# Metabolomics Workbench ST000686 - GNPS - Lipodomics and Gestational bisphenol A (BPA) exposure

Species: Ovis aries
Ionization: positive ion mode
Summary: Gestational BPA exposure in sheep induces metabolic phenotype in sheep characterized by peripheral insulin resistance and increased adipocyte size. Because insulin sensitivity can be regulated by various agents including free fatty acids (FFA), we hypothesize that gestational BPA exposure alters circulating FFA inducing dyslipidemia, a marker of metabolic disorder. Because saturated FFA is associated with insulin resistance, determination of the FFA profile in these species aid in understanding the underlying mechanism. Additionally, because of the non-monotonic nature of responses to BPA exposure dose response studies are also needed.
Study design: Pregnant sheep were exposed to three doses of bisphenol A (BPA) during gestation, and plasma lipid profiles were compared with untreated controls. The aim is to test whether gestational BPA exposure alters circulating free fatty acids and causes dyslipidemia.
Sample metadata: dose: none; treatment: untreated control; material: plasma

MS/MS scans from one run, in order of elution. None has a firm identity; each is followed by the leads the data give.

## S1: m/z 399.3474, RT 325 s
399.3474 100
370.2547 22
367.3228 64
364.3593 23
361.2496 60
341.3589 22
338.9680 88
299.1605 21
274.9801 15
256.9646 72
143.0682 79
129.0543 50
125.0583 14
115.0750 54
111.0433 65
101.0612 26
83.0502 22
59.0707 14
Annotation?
Ion formula C24H47O4+; adduct and structure open.

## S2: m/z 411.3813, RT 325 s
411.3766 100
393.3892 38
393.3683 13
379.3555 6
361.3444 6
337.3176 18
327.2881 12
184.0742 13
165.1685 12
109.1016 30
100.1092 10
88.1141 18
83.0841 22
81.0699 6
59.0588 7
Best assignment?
Losses from the precursor: H2O to 393.3683, CH4O to 379.3555. Small ions: 109.1016 C8H13+, 81.0699 C6H9+.

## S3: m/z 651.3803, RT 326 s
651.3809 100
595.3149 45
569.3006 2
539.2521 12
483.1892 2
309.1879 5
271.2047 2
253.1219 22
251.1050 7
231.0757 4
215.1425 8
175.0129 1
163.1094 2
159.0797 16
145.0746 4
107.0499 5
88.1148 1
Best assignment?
Losses from the precursor: C4H8 to 595.3149. Small ions: 107.0499 C7H7O+.

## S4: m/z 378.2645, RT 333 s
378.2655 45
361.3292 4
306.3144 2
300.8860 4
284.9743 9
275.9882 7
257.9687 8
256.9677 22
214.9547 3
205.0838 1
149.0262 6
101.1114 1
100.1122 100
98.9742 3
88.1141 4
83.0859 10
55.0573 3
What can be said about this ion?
Ion C22H36NO4+, likely [M+H]+ of C22H35NO4; structure open. Class: Benzene and substituted derivatives.
Fragment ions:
  83.0859 = C6H11+
  100.1122 = C6H14N+
  378.2655 = C22H36NO4+ (precursor)

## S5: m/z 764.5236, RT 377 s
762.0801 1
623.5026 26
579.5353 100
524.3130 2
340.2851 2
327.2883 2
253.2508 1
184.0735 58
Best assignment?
Ion formula C43H75NO8P+; adduct and structure open. Class: Glycerophospholipids. This scan alone may not settle the call.
Fragment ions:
  184.0735 = C5H15NO4P+
  579.5353 = C37H71O4+
  623.5026 = C41H67O4+

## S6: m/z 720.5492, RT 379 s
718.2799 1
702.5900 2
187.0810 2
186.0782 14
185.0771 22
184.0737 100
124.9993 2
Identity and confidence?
Likely the lipid PC 31:0 (C39H78NO8P, [M+H]+). This scan alone may not settle the call.
Fragment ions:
  184.0737 = C5H15NO4P+

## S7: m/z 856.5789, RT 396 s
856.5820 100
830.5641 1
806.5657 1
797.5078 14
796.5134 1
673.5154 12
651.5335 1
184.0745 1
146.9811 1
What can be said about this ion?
Ion C48H84NNaO8P+, likely [M+Na]+ of C48H84NO8P; structure open. Class: Glycerophospholipids.
Fragment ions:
  146.9811 = C2H5NaO4P+
  797.5078 = C45H75NaO8P+
  856.5820 = C48H84NNaO8P+ (precursor)

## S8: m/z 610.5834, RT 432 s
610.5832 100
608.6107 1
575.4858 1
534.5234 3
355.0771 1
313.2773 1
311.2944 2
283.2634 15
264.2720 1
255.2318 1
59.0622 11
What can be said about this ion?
Likely inorganic or metal-containing ion. This scan alone may not settle the call.
